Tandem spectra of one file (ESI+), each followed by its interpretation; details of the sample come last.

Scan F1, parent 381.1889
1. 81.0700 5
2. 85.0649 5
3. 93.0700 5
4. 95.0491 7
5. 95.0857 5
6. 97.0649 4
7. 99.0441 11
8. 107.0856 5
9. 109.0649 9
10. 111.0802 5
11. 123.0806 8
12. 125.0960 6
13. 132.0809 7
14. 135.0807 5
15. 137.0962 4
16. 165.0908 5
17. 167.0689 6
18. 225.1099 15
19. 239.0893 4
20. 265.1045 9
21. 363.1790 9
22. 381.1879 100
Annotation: Ion C18H30NaO7+, likely [M+Na]+ of C18H30O7; structure open. Confidence 0.82. tR 2.3 min.
Fragment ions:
81.0700 C6H9+
85.0649 C5H9O+
93.0700 C7H9+
95.0491 C6H7O+
95.0857 C7H11+
97.0649 C6H9O+
99.0441 C5H7O2+
107.0856 C8H11+
109.0649 C7H9O+
111.0802 C7H11O+
125.0960 C8H13O+
135.0807 C9H11O+
137.0962 C9H13O+
165.0908 C10H13O2+
167.0689 C7H12NaO3+
225.1099 C10H18NaO4+
239.0893 C10H16NaO5+
265.1045 C12H18NaO5+
363.1790 C18H28NaO6+
381.1879 C18H30NaO7+ precursor

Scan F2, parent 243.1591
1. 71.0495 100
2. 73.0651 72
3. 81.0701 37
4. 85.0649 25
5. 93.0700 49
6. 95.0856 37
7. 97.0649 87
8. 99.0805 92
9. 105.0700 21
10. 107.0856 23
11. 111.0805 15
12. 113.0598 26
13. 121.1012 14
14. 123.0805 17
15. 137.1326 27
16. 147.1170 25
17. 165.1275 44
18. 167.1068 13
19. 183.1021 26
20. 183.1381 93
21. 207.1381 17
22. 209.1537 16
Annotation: Mass differences fit 2 H2O to 207.1381, C2H4O2 to 183.1381. Low-mass fragments fit 137.1326 C10H17+, 121.1012 C9H13+, 107.0856 C8H11+, 95.0856 C7H11+, 93.0700 C7H9+, 85.0649 C5H9O+, 81.0701 C6H9+, 73.0651 C4H9O+, 71.0495 C4H7O+. No formula scored well. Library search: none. tR 2.3 min.

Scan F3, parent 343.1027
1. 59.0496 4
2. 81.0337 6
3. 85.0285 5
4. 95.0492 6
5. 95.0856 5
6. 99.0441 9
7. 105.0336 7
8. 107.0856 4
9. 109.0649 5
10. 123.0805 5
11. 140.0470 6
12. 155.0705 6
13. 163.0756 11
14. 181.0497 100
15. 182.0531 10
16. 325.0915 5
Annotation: [M+H-H2O]+ of C15H20O10; a weak lead is COc1cc(C(=O)OCC2OC(O)C(O)C(O)C2O)cc(OC)c1O or something close to it. Confidence 0.63. tR 2.3 min.
Fragment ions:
59.0496 C3H7O+
81.0337 C5H5O+
85.0285 C4H5O2+
95.0492 C6H7O+
95.0856 C7H11+
99.0441 C5H7O2+
105.0336 C7H5O+
107.0856 C8H11+
109.0649 C7H9O+
155.0705 C8H11O3+
163.0756 C10H11O2+
181.0497 C9H9O4+
325.0915 C15H17O8+
Ranked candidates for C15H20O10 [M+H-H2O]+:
COc1cc(C(=O)OCC2OC(O)C(O)C(O)C2O)cc(OC)c1O (0.63)
Benzoic acid + 1O, 2MeO, O-Hex, COc1cc(C(=O)OC2OC(CO)C(O)C(O)C2O)cc(OC)c1O (0.05)
other (0.32)

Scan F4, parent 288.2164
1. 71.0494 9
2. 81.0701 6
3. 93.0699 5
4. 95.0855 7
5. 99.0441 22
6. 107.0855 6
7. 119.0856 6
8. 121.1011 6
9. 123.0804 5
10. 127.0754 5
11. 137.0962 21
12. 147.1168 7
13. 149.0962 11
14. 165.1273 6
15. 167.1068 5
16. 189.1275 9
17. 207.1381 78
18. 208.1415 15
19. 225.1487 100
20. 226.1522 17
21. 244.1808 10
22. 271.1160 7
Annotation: Ion C15H30NO4+, likely [M+NH4]+ of C15H26O4; structure open. Confidence 0.81. tR 2.3 min.
Fragment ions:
71.0494 C4H7O+
81.0701 C6H9+
93.0699 C7H9+
95.0855 C7H11+
99.0441 C5H7O2+
107.0855 C8H11+
119.0856 C9H11+
121.1011 C9H13+
127.0754 C7H11O2+
137.0962 C9H13O+
147.1168 C11H15+
149.0962 C10H13O+
189.1275 C13H17O+
207.1381 C13H19O2+
225.1487 C13H21O3+

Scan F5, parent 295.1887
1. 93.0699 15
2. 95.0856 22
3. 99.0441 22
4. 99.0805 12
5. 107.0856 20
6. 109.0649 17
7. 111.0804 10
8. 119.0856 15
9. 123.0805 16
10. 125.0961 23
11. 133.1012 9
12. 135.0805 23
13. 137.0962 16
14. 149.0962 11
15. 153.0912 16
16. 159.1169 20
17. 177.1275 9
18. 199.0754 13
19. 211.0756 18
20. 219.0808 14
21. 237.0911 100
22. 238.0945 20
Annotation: Ion C17H27O4+, likely [M+H]+ of C17H26O4; structure open. Confidence 0.79. tR 2.3 min.
Fragment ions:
93.0699 C7H9+
95.0856 C7H11+
99.0441 C5H7O2+
99.0805 C6H11O+
107.0856 C8H11+
109.0649 C7H9O+
111.0804 C7H11O+
119.0856 C9H11+
125.0961 C8H13O+
133.1012 C10H13+
135.0805 C9H11O+
137.0962 C9H13O+
149.0962 C10H13O+
153.0912 C9H13O2+
159.1169 C12H15+
177.1275 C12H17O+

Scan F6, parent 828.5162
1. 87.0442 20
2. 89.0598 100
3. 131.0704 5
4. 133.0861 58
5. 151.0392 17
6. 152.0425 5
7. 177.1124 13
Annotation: Tentatively OCCOCCOCCOCCOCCOCCOCCOCCOCCOCCOCCOCCOCCOCCOCCOCCOCCOCCO (C36H74O19, [M+NH4]+). Class: Organooxygen compounds. Confidence 0.70. tR 2.3 min.
Fragment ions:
87.0442 C4H7O2+
89.0598 C4H9O2+
131.0704 C6H11O3+
133.0861 C6H13O3+
151.0392 C8H7O3+
177.1124 C8H17O4+
Ranked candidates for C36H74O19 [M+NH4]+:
OCCOCCOCCOCCOCCOCCOCCOCCOCCOCCOCCOCCOCCOCCOCCOCCOCCOCCO (0.70)
other (0.30)

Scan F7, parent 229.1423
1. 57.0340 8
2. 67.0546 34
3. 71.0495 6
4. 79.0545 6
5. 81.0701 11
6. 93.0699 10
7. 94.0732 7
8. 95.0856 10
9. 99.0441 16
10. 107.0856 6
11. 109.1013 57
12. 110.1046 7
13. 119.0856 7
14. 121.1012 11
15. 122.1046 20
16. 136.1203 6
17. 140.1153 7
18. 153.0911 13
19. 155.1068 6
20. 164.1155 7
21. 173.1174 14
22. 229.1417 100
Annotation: Low-mass fragments fit 155.1068 C9H15O2+, 121.1012 C9H13+, 109.1013 C8H13+, 107.0856 C8H11+, 95.0856 C7H11+, 93.0699 C7H9+, 81.0701 C6H9+, 79.0545 C6H7+, 71.0495 C4H7O+, 67.0546 C5H7+, 57.0340 C3H5O+. No formula scored well. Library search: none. tR 2.3 min.

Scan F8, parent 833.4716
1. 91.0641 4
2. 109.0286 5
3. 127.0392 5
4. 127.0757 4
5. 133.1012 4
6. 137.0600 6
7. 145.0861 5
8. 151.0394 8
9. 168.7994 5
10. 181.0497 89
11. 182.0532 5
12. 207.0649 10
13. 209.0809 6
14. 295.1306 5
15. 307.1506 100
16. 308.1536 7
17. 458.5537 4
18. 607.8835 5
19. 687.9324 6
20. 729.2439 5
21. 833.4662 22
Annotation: Tentatively OCCOCCOCCOCCOCCOCCOCCOCCOCCOCCOCCOCCOCCOCCOCCOCCOCCOCCO (C36H74O19, [M+Na]+). Class: Organooxygen compounds. Another ion of the same compound would help confirm this. Confidence 0.64. tR 2.3 min.
Fragment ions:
109.0286 C6H5O2+
127.0392 C6H7O3+
127.0757 C7H11O2+
133.1012 C10H13+
137.0600 C8H9O2+
145.0861 C7H13O3+
151.0394 C8H7O3+
181.0497 C9H9O4+
207.0649 C11H11O4+
209.0809 C11H13O4+
833.4662 C36H74NaO19+ precursor

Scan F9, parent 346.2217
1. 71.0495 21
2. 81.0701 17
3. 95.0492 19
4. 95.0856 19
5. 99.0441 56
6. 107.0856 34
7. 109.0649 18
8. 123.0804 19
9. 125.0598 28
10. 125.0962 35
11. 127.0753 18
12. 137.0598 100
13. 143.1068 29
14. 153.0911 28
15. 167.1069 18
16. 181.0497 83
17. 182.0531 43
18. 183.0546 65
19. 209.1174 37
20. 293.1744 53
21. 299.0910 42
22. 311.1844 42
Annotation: Ion C17H32NO6+, likely [M+NH4]+ of C17H28O6; structure open. Confidence 0.89. tR 2.3 min.
Fragment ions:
71.0495 C4H7O+
81.0701 C6H9+
95.0492 C6H7O+
95.0856 C7H11+
99.0441 C5H7O2+
107.0856 C8H11+
109.0649 C7H9O+
125.0598 C7H9O2+
125.0962 C8H13O+
127.0753 C7H11O2+
137.0598 C8H9O2+
143.1068 C8H15O2+
153.0911 C9H13O2+
167.1069 C10H15O2+
181.0497 C9H9O4+
293.1744 C17H25O4+
311.1844 C17H27O5+

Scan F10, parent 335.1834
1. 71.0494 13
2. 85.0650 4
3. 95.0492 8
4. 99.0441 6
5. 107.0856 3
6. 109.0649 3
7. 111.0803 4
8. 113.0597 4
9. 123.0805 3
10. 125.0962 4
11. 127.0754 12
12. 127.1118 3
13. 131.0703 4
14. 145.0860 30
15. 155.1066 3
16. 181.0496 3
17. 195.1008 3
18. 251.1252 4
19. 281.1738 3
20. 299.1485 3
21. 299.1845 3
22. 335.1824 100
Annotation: Tentative composition C17H28NaO5+. Confidence 0.61. tR 2.3 min.
Fragment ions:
71.0494 C4H7O+
85.0650 C5H9O+
95.0492 C6H7O+
99.0441 C5H7O2+
107.0856 C8H11+
109.0649 C7H9O+
111.0803 C7H11O+
113.0597 C6H9O2+
125.0962 C8H13O+
127.0754 C7H11O2+
127.1118 C8H15O+
131.0703 C6H11O3+
145.0860 C7H13O3+
155.1066 C9H15O2+
181.0496 C9H9O4+
195.1008 C11H15O3+
251.1252 C12H20NaO4+
335.1824 C17H28NaO5+ precursor

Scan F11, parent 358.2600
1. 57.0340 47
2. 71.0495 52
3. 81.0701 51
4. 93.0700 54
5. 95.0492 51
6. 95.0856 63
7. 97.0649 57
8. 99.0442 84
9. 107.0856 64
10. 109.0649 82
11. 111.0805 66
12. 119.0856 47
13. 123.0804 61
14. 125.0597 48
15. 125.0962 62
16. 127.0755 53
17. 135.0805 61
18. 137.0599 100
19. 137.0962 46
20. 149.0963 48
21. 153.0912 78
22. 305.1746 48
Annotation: Tentative composition C19H36NO5+. A better scan would help confirm this. Confidence 0.75. tR 2.3 min.
Fragment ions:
57.0340 C3H5O+
71.0495 C4H7O+
81.0701 C6H9+
93.0700 C7H9+
95.0492 C6H7O+
95.0856 C7H11+
97.0649 C6H9O+
99.0442 C5H7O2+
107.0856 C8H11+
109.0649 C7H9O+
111.0805 C7H11O+
119.0856 C9H11+
125.0597 C7H9O2+
125.0962 C8H13O+
127.0755 C7H11O2+
135.0805 C9H11O+
137.0599 C8H9O2+
137.0962 C9H13O+
149.0963 C10H13O+
153.0912 C9H13O2+

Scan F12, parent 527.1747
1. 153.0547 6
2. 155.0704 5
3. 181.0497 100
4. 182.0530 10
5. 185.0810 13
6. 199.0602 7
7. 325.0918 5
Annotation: [M+H]+ of C24H30O13; a weak lead is COc1cc(C(=O)OCC2OC(Oc3cc(OC)c(OC)c(OC)c3)C(O)C(O)C2O)cc(OC)c1O or something close to it. Class: Tannins. Confidence 0.53. tR 2.3 min.
Fragment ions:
153.0547 C8H9O3+
155.0704 C8H11O3+
181.0497 C9H9O4+
185.0810 C9H13O4+
199.0602 C9H11O5+
325.0918 C15H17O8+
Ranked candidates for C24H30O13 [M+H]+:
COc1cc(C(=O)OCC2OC(Oc3cc(OC)c(OC)c(OC)c3)C(O)C(O)C2O)cc(OC)c1O (0.12)
COc1cc(OC)c(OC2OC(COC(=O)c3cc(OC)c(O)c(OC)c3)C(O)C(O)C2O)c(OC)c1 (in silico) (0.04)
other (0.84)

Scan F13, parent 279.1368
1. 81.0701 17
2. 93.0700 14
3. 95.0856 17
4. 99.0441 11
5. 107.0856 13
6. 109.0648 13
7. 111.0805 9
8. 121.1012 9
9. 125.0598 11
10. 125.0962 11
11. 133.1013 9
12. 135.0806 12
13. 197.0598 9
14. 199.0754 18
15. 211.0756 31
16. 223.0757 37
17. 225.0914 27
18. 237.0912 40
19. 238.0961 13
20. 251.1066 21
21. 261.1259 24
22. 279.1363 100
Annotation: Ion C19H19O2+, likely [M+H]+ of C19H18O2; structure open. Confidence 0.85. tR 2.3 min.
Fragment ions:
81.0701 C6H9+
93.0700 C7H9+
95.0856 C7H11+
99.0441 C5H7O2+
107.0856 C8H11+
109.0648 C7H9O+
111.0805 C7H11O+
121.1012 C9H13+
125.0598 C7H9O2+
125.0962 C8H13O+
133.1013 C10H13+
135.0806 C9H11O+
197.0598 C13H9O2+
199.0754 C13H11O2+
211.0756 C14H11O2+
223.0757 C15H11O2+
225.0914 C15H13O2+
237.0912 C16H13O2+
251.1066 C17H15O2+
279.1363 C19H19O2+ precursor
Ranked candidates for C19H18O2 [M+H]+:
Oc1ccc2cc1-c1cc(ccc1O)CCC=CC=CC2 (0.20)
Oc1ccc2cc1Oc1ccc(cc1)CCC=CC=CC2 (0.08)
other (0.72)

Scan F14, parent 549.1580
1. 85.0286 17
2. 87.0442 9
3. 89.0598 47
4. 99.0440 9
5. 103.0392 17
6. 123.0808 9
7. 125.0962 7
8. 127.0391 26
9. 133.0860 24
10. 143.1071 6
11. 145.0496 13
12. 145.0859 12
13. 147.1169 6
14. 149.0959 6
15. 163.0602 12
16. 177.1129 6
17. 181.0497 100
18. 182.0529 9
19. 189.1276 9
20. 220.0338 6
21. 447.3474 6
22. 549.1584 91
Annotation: Ion C24H30NaO13+, likely [M+Na]+ of C24H30O13; structure open. Confidence 0.87. tR 2.3 min.
Fragment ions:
85.0286 C4H5O2+
87.0442 C4H7O2+
89.0598 C4H9O2+
99.0440 C5H7O2+
103.0392 C4H7O3+
125.0962 C8H13O+
127.0391 C6H7O3+
133.0860 C6H13O3+
143.1071 C8H15O2+
145.0496 C6H9O4+
145.0859 C7H13O3+
147.1169 C11H15+
149.0959 C10H13O+
163.0602 C6H11O5+
177.1129 C8H17O4+
181.0497 C9H9O4+
189.1276 C13H17O+
549.1584 C24H30NaO13+ precursor

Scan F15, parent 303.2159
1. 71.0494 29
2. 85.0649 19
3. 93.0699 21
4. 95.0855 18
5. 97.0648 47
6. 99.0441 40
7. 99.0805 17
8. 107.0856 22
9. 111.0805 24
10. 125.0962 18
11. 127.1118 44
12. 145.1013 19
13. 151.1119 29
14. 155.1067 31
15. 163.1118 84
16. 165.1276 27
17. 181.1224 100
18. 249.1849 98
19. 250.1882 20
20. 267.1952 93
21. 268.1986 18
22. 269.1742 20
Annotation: Ion C16H31O5+, likely [M+H]+ of C16H30O5; structure open. Confidence 0.82. tR 2.4 min.
Fragment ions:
71.0494 C4H7O+
85.0649 C5H9O+
93.0699 C7H9+
95.0855 C7H11+
97.0648 C6H9O+
99.0441 C5H7O2+
99.0805 C6H11O+
107.0856 C8H11+
111.0805 C7H11O+
125.0962 C8H13O+
127.1118 C8H15O+
145.1013 C11H13+
151.1119 C10H15O+
155.1067 C9H15O2+
163.1118 C11H15O+
165.1276 C11H17O+
249.1849 C16H25O2+
267.1952 C16H27O3+
269.1742 C15H25O4+

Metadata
Species: Homo sapiens
Acquired on: Q Exactive
Time: day 2
Material: oral cavity swab
Extract: ethanol-water (9:1)
Method: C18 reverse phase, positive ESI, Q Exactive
